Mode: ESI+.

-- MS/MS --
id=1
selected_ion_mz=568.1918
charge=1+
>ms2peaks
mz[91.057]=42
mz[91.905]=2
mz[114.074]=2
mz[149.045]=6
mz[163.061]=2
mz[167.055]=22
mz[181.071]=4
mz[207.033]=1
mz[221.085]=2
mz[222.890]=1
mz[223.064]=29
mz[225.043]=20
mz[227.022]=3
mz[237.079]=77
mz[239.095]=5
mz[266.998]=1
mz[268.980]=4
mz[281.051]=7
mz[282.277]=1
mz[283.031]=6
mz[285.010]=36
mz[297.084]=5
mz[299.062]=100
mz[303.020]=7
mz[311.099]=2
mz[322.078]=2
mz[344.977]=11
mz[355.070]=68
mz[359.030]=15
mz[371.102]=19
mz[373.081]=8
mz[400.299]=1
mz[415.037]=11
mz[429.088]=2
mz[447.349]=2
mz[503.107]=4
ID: Reads as siloxane background ion. Retention time: 9.1 min.

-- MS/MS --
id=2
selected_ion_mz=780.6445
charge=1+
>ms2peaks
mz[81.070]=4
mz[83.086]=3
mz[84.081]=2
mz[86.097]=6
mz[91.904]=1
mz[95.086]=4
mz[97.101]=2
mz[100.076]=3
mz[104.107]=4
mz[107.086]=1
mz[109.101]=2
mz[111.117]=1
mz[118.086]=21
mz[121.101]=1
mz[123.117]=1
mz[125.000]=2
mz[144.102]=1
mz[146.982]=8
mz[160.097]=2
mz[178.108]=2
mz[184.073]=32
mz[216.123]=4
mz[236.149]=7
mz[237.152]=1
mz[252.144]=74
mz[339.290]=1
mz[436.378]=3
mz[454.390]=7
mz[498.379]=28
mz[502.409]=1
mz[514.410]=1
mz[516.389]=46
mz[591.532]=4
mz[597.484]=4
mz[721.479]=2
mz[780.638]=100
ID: Fragments with one fitting formula: 118.086 C5H12NO2+, 104.107 C5H14NO+, 86.097 C5H12N+. No confident formula. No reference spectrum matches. Retention time: 9.2 min.

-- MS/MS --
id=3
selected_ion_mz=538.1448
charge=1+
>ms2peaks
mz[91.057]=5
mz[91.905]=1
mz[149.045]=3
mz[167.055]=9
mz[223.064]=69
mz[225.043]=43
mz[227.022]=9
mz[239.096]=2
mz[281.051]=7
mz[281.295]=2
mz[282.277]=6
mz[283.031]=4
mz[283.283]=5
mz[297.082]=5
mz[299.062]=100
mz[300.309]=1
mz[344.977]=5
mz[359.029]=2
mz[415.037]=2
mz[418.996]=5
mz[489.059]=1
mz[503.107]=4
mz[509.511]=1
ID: Reads as siloxane background ion. Retention time: 9.2 min.

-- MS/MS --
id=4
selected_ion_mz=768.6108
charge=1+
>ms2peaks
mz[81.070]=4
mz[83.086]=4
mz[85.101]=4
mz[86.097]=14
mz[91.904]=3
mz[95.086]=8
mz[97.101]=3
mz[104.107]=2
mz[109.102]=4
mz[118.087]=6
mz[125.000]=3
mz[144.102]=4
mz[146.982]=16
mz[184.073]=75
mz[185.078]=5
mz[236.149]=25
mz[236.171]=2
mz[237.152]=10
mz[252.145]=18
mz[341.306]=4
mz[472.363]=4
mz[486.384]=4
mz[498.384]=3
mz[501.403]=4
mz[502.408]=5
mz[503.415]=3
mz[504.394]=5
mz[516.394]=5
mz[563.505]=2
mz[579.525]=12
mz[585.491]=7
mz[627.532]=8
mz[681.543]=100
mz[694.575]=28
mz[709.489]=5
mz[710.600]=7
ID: Fragments with one fitting formula: 118.087 C5H12NO2+, 95.086 C7H11+, 86.097 C5H12N+. No confident formula. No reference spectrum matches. Retention time: 9.2 min.

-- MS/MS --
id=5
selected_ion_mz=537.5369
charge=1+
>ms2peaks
mz[281.295]=29 [C18H37N2+]
mz[282.279]=100 [C18H36NO+]
mz[299.306]=23 [C18H39N2O+]
mz[537.534]=8 [C34H69N2O2+ (precursor)]
ID: Likely N-[2-(hexadecanoylamino)ethyl]hexadecanamide, CCCCCCCCCCCCCCCC(=O)NCCNC(=O)CCCCCCCCCCCCCCC or a close isomer (C34H68N2O2, [M+H]+). Class: Fatty Acyls. Retention time: 9.3 min.
Structure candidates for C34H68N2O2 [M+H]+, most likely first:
  73% N-[2-(hexadecanoylamino)ethyl]hexadecanamide, CCCCCCCCCCCCCCCC(=O)NCCNC(=O)CCCCCCCCCCCCCCC
  4% 2-hexyl-N-[2-(2-hexyldecanoylamino)ethyl]decanamide, CCCCCCCCC(CCCCCC)C(=O)NCCNC(=O)C(CCCCCC)CCCCCCCC
  23% not listed

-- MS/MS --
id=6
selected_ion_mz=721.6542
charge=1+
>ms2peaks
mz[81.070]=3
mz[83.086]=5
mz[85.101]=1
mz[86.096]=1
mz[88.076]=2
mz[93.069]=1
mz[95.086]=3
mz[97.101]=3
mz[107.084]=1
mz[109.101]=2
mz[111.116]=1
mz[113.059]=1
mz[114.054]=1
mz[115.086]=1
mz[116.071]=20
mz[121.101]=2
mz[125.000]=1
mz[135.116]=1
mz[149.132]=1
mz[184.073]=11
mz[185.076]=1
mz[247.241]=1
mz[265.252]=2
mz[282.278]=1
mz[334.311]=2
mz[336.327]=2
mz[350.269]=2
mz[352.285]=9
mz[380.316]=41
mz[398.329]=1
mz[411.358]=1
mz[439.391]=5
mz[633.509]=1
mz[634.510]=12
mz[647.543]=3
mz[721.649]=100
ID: Fragments with one fitting formula: 121.101 C9H13+, 116.071 C5H10NO2+, 97.101 C7H13+, 95.086 C7H11+, 83.086 C6H11+, 81.070 C6H9+. No confident formula. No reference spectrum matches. Retention time: 9.3 min.

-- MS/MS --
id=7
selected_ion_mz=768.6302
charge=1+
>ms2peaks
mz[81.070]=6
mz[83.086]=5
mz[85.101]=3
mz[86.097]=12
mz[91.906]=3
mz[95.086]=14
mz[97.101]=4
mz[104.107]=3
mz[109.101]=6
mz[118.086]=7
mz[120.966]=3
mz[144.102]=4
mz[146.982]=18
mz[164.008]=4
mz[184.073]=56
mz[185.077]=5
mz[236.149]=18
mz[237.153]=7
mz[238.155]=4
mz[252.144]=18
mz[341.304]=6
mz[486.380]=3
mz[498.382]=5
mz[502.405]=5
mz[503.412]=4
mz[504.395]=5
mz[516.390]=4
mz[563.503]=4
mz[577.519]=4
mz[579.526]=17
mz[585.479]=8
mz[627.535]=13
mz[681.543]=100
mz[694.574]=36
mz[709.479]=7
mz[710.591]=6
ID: Fragments with one fitting formula: 118.086 C5H12NO2+, 109.101 C8H13+, 95.086 C7H11+, 86.097 C5H12N+, 83.086 C6H11+, 81.070 C6H9+. No confident formula. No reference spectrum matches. Retention time: 9.3 min.

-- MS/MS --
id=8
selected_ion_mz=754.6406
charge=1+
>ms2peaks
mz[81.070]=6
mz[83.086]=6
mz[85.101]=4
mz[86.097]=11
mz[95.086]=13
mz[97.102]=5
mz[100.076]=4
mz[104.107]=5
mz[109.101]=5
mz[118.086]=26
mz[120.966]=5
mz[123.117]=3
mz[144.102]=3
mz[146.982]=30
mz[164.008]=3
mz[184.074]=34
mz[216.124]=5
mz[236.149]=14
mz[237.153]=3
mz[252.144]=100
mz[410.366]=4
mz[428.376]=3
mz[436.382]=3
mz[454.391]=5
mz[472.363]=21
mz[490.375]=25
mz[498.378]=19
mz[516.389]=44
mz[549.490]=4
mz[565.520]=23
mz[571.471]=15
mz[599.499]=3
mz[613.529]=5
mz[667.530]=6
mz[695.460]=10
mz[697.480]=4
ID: Fragments with one fitting formula: 118.086 C5H12NO2+, 109.101 C8H13+, 97.102 C7H13+, 95.086 C7H11+, 86.097 C5H12N+, 83.086 C6H11+, 81.070 C6H9+. No confident formula. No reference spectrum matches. Retention time: 9.3 min.

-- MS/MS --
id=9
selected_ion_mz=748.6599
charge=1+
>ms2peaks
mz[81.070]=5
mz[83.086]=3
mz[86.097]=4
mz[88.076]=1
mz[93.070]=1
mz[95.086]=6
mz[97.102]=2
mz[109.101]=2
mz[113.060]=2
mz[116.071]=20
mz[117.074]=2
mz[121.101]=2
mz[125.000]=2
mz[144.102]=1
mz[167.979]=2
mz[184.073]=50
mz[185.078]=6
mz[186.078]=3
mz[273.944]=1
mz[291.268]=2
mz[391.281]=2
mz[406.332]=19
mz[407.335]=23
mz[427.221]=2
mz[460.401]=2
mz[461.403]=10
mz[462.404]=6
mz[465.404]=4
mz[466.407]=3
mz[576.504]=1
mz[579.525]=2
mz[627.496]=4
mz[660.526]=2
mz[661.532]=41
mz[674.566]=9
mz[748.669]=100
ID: Fragments with one fitting formula: 116.071 C5H10NO2+, 95.086 C7H11+, 86.097 C5H12N+, 83.086 C6H11+, 81.070 C6H9+. No confident formula. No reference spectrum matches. Retention time: 9.3 min.

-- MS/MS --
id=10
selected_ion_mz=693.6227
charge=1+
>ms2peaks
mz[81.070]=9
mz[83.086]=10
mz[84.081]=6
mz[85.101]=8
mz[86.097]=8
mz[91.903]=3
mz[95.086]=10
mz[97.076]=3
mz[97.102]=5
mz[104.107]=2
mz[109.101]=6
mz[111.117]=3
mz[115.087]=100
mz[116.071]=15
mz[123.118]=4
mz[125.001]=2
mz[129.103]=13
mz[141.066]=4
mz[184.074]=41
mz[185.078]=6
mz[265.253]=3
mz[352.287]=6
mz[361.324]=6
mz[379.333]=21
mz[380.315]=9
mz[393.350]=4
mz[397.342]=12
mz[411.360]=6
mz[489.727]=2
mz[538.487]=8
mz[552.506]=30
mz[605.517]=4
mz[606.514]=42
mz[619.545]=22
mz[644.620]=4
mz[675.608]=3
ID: Fragments with one fitting formula: 116.071 C5H10NO2+, 115.087 C5H11N2O+, 109.101 C8H13+, 97.102 C7H13+, 95.086 C7H11+, 86.097 C5H12N+, 85.101 C6H13+, 84.081 C5H10N+, 83.086 C6H11+, 81.070 C6H9+. No confident formula. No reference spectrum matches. Retention time: 9.4 min.

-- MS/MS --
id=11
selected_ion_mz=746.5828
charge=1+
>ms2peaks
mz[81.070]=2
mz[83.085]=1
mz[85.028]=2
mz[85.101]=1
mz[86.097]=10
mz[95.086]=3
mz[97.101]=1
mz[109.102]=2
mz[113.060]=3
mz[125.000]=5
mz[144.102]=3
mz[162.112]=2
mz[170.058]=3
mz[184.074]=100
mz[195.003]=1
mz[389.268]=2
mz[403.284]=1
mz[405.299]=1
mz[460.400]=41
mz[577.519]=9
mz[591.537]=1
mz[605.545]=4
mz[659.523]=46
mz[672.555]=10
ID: Fragments with one fitting formula: 86.097 C5H12N+. Tentative formulas, best first: C45H81NO5P+ 0.11. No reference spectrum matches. Retention time: 9.4 min.

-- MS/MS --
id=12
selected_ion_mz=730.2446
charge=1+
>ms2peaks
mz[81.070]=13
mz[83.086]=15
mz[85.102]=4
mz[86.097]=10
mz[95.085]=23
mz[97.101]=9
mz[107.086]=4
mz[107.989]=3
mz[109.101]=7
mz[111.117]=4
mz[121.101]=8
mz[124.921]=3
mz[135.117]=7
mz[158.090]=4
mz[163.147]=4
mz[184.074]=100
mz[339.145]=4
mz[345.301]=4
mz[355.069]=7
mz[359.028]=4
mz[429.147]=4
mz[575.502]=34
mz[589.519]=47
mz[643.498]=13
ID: Fragments with one fitting formula: 135.117 C10H15+, 121.101 C9H13+, 109.101 C8H13+, 97.101 C7H13+, 95.085 C7H11+, 86.097 C5H12N+, 83.086 C6H11+, 81.070 C6H9+. No confident formula. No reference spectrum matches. Retention time: 9.6 min.

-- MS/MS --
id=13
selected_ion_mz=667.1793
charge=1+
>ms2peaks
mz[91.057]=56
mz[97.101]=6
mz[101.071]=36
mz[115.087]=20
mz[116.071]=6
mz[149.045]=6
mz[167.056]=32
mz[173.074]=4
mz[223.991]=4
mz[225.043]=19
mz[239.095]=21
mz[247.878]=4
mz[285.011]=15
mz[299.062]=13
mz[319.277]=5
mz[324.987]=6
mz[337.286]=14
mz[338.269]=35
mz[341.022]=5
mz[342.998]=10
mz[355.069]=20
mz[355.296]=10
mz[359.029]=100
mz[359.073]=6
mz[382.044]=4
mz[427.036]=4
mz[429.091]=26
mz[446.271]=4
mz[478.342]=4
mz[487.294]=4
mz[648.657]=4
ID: Reads as siloxane background ion. Retention time: 9.6 min.

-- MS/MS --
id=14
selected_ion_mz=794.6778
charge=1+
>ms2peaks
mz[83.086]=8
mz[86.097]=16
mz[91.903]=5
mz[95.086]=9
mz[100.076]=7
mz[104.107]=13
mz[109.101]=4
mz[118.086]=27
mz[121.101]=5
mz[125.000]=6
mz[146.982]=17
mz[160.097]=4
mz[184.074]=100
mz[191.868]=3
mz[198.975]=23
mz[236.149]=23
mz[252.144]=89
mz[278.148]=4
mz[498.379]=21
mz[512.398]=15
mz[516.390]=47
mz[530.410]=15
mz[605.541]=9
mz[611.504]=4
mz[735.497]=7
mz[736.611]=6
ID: Fragments with one fitting formula: 118.086 C5H12NO2+, 104.107 C5H14NO+, 95.086 C7H11+, 86.097 C5H12N+, 83.086 C6H11+. No confident formula. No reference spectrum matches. Retention time: 9.8 min.

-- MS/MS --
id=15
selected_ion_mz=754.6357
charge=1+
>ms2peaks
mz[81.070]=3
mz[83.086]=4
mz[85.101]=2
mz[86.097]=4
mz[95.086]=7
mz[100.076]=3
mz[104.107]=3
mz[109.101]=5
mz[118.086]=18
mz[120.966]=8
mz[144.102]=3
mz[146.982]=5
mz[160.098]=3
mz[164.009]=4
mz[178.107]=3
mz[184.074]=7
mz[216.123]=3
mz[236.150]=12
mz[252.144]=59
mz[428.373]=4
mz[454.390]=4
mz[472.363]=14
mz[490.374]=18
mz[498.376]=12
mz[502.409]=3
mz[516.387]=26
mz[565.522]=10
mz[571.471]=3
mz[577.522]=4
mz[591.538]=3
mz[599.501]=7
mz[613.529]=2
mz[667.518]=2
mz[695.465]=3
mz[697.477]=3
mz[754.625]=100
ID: Fragments with one fitting formula: 118.086 C5H12NO2+, 109.101 C8H13+, 104.107 C5H14NO+, 95.086 C7H11+, 86.097 C5H12N+, 83.086 C6H11+. No confident formula. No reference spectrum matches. Retention time: 9.8 min.

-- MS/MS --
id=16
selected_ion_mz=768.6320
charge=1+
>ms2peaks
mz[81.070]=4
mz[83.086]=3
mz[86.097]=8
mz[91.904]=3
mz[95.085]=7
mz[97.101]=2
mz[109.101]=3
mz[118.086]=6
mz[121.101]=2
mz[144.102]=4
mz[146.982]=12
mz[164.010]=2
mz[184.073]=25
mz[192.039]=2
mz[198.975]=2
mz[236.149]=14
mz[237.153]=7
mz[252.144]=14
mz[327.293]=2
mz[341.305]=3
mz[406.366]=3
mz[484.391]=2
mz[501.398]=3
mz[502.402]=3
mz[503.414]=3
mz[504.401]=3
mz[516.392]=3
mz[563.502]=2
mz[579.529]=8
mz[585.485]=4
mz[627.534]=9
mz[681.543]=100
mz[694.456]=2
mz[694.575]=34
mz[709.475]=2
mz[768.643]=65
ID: Fragments with one fitting formula: 118.086 C5H12NO2+, 95.085 C7H11+, 86.097 C5H12N+. No confident formula. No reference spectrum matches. Retention time: 9.9 min.

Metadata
Acquired on: Q Exactive
Sample: run type: blank
Project: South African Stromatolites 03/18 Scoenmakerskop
